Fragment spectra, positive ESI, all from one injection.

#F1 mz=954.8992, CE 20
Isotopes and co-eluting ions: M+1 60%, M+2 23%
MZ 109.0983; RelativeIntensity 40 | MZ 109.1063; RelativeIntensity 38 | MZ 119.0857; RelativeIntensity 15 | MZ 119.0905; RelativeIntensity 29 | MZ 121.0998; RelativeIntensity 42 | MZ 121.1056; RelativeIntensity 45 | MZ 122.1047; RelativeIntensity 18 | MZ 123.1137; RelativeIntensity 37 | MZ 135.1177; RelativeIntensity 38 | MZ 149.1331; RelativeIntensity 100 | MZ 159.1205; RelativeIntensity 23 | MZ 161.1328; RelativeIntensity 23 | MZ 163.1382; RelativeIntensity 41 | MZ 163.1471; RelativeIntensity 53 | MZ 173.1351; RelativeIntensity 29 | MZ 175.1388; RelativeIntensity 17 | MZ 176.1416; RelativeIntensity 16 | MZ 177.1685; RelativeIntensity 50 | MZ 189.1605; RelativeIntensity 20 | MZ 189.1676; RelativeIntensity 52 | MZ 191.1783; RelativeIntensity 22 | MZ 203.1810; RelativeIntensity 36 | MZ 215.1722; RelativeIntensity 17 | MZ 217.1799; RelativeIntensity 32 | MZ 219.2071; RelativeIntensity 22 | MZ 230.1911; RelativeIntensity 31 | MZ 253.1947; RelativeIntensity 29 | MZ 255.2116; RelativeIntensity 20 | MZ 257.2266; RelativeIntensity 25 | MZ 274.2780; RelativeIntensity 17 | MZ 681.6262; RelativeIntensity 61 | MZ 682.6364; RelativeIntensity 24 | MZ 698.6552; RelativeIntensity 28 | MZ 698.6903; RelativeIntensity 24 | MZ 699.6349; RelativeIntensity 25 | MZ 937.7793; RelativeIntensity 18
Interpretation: Small ions: 161.1328 C12H17+, 149.1331 C11H17+, 119.0857 C9H11+. Eluted at 11.0 min.

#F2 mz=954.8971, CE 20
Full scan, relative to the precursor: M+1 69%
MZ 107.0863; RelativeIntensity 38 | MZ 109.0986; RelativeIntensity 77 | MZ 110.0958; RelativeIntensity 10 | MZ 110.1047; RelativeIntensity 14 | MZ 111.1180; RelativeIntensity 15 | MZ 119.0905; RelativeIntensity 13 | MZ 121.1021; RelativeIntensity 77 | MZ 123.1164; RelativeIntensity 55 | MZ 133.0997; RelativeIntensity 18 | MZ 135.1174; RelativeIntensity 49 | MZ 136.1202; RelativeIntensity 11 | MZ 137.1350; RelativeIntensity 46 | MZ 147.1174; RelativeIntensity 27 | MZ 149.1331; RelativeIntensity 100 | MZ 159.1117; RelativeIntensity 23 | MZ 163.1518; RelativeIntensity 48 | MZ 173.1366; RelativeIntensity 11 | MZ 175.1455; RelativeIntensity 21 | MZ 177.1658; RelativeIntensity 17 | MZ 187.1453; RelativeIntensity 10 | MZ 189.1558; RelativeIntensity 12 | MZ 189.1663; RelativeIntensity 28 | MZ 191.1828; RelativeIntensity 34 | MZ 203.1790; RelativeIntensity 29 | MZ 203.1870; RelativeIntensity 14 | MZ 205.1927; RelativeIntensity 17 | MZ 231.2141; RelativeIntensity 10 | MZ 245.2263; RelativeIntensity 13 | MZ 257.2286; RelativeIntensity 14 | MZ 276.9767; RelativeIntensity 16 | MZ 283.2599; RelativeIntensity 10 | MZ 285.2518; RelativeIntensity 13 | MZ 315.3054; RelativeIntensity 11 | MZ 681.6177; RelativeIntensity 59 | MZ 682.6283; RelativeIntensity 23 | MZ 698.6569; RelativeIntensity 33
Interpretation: Small ions: 149.1331 C11H17+, 147.1174 C11H15+, 111.1180 C8H15+, 107.0863 C8H11+. Eluted at 11.1 min.

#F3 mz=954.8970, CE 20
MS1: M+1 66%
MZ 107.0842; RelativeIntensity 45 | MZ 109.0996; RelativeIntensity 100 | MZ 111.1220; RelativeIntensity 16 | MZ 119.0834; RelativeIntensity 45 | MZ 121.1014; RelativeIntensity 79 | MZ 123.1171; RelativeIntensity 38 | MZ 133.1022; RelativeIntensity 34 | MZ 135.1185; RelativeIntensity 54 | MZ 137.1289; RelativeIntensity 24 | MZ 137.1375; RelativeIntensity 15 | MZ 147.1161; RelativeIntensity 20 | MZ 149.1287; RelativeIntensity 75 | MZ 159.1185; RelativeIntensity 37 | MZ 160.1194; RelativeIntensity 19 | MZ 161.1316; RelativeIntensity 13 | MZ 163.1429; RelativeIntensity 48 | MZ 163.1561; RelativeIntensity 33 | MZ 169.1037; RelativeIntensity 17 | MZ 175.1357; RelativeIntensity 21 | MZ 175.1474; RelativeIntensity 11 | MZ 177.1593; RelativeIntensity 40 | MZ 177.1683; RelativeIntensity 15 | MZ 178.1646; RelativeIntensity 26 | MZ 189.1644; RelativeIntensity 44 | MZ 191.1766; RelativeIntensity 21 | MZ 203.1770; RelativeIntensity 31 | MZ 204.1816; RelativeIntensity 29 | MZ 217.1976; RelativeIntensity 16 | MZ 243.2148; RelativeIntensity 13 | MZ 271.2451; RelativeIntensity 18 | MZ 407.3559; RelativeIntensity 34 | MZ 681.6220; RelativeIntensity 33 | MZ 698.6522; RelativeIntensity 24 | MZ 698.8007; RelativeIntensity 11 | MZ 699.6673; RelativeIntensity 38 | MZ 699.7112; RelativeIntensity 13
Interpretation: Small ions: 163.1561 C6H19N4O+, 159.1185 C12H15+, 149.1287 C6H17N2O2+, 133.1022 C10H13+, 123.1171 C9H15+. Eluted at 11.0 min.

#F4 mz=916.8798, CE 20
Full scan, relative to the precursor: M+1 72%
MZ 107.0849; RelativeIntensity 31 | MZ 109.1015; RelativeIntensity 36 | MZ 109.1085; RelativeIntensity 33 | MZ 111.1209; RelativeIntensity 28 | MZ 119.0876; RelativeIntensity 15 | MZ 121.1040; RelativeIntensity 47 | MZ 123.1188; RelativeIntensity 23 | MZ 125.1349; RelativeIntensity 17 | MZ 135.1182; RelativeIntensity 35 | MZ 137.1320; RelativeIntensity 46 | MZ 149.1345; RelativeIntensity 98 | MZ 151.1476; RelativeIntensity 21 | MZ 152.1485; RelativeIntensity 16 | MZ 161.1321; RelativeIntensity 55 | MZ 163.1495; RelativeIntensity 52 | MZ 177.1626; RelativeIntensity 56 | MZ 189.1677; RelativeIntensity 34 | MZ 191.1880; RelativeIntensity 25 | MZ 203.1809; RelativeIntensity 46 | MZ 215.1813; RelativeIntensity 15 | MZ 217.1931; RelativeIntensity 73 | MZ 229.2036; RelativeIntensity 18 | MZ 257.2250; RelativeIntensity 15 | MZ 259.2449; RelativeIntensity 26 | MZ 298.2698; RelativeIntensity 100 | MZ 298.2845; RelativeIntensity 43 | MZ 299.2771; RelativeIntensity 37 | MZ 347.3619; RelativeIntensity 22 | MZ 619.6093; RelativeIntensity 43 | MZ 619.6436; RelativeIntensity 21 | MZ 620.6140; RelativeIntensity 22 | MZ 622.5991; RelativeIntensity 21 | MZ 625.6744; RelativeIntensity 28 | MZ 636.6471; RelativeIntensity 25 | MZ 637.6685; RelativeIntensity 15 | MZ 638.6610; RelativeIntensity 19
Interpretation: Small ions: 163.1495 C12H19+, 109.1015 C8H13+. Eluted at 11.1 min.

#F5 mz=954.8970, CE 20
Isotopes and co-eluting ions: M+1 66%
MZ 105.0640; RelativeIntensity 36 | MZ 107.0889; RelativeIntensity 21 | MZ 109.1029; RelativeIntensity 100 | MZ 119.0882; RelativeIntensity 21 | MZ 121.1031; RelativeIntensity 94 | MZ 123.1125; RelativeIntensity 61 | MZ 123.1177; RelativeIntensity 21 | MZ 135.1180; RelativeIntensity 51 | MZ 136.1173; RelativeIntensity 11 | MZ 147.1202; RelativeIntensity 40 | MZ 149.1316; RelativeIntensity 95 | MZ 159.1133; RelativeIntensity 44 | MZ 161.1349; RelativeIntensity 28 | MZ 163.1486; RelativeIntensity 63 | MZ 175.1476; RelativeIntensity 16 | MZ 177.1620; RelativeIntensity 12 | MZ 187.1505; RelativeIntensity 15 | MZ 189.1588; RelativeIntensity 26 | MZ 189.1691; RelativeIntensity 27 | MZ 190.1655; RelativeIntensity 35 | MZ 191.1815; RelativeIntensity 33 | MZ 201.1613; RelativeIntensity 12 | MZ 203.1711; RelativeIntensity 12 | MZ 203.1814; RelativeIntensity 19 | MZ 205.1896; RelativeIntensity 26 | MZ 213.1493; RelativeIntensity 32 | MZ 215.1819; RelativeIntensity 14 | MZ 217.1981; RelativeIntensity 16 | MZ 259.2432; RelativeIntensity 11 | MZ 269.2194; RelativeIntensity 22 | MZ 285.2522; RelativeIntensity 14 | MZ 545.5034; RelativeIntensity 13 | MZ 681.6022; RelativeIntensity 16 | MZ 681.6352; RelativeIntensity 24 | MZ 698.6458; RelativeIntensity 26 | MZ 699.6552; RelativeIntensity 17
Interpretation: Small ions: 163.1486 C12H19+, 123.1177 C9H15+. Eluted at 11.0 min.

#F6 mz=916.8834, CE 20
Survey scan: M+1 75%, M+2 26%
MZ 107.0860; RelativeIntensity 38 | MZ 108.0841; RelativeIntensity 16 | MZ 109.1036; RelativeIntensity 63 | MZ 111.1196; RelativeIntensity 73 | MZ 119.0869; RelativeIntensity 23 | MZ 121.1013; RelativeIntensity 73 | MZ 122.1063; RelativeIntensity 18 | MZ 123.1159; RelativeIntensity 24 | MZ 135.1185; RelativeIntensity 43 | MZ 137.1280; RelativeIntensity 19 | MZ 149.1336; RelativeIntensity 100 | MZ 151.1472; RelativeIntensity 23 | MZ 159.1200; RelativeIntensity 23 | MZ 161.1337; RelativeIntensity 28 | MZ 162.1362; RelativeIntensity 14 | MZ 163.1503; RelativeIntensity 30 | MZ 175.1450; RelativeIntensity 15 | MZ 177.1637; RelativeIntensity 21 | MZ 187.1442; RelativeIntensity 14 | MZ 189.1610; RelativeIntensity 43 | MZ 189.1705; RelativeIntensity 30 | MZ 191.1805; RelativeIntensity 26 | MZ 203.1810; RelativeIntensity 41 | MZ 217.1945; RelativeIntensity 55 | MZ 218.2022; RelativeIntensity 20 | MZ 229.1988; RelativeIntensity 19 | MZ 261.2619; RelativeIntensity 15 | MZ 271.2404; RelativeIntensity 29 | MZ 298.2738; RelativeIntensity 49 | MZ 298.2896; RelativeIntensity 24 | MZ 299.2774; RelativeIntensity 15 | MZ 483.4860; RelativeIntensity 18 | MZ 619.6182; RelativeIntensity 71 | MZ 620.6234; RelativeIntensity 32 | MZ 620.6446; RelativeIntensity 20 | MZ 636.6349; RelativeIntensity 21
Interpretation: Small ions: 161.1337 C12H17+, 149.1336 C11H17+, 119.0869 C9H11+, 107.0860 C8H11+. Eluted at 11.0 min.

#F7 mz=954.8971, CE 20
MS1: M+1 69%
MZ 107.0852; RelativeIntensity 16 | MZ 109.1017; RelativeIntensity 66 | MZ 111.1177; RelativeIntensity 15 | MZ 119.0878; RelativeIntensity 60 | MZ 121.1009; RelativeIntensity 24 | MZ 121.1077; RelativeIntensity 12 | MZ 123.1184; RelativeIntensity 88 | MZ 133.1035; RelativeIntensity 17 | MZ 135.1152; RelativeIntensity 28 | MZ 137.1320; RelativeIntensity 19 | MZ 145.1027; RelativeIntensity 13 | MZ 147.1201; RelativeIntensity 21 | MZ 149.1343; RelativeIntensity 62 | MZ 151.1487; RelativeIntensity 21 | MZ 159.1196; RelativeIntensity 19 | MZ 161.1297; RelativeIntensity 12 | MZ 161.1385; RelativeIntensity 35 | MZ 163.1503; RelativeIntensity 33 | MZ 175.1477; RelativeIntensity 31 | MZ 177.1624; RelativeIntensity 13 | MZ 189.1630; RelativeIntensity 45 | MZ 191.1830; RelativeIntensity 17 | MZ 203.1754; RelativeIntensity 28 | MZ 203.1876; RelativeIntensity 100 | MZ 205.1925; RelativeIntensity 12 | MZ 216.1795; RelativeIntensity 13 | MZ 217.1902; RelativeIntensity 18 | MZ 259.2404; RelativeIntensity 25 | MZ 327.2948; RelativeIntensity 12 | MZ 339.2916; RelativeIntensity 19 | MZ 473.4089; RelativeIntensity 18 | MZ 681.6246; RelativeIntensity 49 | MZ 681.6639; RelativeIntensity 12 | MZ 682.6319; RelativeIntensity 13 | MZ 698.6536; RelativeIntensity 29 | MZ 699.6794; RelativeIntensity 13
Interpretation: Small ions: 151.1487 C11H19+, 145.1027 C11H13+, 123.1184 C9H15+, 111.1177 C8H15+, 109.1017 C8H13+. Eluted at 11.0 min.

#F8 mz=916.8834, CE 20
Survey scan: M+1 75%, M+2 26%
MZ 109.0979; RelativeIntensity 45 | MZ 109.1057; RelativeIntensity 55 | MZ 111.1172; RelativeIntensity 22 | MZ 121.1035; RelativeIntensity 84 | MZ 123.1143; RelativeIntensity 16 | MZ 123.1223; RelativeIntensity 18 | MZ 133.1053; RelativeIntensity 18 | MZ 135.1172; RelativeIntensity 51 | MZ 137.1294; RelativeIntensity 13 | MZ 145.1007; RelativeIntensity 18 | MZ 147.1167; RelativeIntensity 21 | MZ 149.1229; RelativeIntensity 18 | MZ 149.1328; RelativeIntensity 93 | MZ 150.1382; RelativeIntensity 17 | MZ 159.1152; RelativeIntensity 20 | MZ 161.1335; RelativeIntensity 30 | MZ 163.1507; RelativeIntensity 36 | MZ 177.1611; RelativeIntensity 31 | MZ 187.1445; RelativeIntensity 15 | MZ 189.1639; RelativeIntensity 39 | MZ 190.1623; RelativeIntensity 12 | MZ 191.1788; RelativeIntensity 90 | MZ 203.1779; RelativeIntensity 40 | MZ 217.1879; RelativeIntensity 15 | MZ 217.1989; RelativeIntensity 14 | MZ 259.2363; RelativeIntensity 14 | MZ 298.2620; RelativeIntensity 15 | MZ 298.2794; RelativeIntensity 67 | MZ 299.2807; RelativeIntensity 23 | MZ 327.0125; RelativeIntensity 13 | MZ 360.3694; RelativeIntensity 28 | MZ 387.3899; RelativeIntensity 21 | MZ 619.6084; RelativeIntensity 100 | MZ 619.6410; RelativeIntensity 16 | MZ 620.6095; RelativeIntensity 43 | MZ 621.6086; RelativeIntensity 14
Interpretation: Small ions: 161.1335 C12H17+, 149.1328 C11H17+, 111.1172 C8H15+. Eluted at 11.0 min.

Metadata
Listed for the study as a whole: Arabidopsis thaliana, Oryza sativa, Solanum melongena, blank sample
Instrument: Waters XEVO-G2QTOF
Dataset: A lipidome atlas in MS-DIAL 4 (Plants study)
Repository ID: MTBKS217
